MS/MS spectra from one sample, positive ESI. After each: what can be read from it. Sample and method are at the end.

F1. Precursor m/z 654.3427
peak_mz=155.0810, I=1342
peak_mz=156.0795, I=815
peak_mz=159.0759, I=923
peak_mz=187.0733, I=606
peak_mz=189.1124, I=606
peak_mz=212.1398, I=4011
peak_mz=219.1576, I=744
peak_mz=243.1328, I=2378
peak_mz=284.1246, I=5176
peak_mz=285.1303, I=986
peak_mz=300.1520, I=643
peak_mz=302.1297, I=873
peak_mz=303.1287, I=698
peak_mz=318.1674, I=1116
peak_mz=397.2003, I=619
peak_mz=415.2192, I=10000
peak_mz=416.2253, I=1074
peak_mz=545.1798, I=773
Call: By mass alone: 159.0759 C6H11N2O3+, 155.0810 C7H11N2O2+. It comes off at 3.0 min.

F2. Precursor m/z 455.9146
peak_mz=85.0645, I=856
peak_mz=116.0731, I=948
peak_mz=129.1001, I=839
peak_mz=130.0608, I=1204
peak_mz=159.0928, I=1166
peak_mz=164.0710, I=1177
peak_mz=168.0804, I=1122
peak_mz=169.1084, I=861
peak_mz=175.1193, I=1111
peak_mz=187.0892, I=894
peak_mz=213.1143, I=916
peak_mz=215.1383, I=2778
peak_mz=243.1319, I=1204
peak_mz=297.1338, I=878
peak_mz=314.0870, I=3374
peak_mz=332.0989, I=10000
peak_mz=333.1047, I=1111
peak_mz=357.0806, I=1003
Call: By mass alone: 85.0645 C5H9O+. It comes off at 3.5 min.

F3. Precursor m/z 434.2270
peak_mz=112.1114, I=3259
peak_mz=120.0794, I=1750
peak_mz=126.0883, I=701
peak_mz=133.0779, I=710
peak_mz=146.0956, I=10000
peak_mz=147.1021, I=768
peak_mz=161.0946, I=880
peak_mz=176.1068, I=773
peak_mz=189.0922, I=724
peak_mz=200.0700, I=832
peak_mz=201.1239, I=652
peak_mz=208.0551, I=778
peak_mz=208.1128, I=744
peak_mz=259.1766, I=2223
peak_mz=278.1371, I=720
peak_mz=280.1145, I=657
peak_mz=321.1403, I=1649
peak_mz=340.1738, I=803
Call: By mass alone: 146.0956 C10H12N+, 112.1114 C7H14N+. It comes off at 3.6 min.

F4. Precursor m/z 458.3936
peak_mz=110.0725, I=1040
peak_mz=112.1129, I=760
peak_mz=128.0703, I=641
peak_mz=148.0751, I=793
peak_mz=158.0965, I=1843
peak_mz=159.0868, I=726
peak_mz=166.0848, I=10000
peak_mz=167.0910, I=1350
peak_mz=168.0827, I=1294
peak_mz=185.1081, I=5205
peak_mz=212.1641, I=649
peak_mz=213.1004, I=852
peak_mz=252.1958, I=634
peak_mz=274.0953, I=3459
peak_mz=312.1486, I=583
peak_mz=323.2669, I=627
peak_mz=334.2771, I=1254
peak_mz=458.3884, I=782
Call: By mass alone: 158.0965 C11H12N+, 128.0703 C6H10NO2+. It comes off at 3.6 min.

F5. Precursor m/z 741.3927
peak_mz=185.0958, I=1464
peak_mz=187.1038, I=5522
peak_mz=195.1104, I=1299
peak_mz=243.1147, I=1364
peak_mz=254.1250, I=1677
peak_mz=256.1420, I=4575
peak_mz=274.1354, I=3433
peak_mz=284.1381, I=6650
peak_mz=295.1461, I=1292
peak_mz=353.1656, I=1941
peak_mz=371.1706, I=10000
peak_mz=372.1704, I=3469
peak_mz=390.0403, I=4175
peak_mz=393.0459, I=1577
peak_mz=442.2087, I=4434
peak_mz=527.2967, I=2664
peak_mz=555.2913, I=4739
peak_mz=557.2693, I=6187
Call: C36H53N8O9+; most likely C36H52N8O9 as [M+H]+. No structure assigned. Likely class: Polypeptides. A better scan would help confirm this. Confidence 0.89. It comes off at 3.6 min.
Peak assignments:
185.0958 C13H13O+
274.1354 C6H20N5O7+
284.1381 C16H18N3O2+
557.2693 C27H37N6O7+ (C9H16N2O2 lost)

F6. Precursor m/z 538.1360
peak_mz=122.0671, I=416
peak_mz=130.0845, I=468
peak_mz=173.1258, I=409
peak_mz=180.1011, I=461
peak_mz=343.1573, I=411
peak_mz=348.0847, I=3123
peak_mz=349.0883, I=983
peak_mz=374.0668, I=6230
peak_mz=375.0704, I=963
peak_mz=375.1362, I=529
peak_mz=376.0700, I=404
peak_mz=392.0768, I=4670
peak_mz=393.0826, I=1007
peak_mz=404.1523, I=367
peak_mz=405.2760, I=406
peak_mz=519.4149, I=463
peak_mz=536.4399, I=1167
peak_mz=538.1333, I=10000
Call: Precursor loses C6H10O4 to 392.0768. It comes off at 3.8 min.

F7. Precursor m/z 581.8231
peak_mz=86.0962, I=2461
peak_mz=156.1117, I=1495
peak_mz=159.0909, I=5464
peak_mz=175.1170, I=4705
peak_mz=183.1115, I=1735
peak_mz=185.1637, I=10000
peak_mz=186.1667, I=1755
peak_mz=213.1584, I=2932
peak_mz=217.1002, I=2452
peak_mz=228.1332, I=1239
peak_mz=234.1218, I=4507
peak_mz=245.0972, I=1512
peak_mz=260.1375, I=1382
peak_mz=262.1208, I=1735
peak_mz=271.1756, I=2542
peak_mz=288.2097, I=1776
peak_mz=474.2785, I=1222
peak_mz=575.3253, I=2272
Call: By mass alone: 159.0909 C10H11N2+, 86.0962 C5H12N+. Often a marker: 159.0909 (tryptophan immonium), 86.0962 (leucine or isoleucine immonium); isomers are possible. It comes off at 3.9 min.

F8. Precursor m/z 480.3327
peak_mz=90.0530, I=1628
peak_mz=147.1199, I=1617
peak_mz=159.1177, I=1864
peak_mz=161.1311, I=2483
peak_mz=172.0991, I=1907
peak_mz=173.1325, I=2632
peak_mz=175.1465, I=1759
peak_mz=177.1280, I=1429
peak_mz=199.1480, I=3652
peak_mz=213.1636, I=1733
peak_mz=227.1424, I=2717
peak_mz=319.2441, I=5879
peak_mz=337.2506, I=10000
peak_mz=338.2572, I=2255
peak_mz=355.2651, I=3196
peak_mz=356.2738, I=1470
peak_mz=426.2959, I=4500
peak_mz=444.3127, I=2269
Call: Ion formula probably C27H46NO6+. A better scan would help confirm this. It comes off at 4.5 min.

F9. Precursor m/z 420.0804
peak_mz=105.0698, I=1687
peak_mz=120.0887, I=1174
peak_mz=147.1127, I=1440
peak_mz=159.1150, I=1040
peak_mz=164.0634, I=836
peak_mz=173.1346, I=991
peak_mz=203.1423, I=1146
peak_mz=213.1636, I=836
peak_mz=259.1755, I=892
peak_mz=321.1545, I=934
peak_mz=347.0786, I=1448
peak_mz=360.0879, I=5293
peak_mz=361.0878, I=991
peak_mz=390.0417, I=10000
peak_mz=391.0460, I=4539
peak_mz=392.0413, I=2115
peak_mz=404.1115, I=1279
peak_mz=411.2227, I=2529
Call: By mass alone: 147.1127 C6H15N2O2+, 105.0698 C8H9+. It comes off at 5.0 min.

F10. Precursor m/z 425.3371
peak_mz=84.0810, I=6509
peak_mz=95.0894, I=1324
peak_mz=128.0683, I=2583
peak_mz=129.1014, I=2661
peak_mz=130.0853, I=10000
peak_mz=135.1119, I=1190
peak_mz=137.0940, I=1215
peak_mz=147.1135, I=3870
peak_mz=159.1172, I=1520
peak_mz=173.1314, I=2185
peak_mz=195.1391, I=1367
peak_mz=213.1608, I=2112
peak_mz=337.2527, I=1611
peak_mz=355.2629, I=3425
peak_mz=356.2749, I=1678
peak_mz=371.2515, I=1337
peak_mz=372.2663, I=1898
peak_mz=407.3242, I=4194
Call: Ion formula probably C24H45N2O4+. Likely class: Carboxylic acids and derivatives. Confidence 0.80. It comes off at 5.0 min.
Peak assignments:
84.0810 C5H10N+
129.1014 C6H13N2O+
130.0853 C6H12NO2+
135.1119 C5H15N2O2+
159.1172 C12H15+
173.1314 C13H17+
407.3242 C24H43N2O3+ (H2O lost)

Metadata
Species: Mus musculus
MS platform: impact
Health: healthy
Extract: methanol-water (1:1)
Material: caecum tissue
Method: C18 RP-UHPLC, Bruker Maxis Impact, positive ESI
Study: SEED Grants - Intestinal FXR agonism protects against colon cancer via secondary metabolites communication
Tags: SEED Grants, Mouse, GNPS, Metabolomics
